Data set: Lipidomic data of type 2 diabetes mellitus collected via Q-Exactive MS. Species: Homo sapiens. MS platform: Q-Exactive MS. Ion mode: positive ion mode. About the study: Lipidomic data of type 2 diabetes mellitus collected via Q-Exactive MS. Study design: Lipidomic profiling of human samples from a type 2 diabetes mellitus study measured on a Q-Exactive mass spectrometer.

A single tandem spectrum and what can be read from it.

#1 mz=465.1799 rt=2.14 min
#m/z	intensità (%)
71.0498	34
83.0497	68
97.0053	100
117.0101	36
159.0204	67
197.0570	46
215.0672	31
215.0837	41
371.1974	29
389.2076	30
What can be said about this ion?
Reads as metal adduct ion.
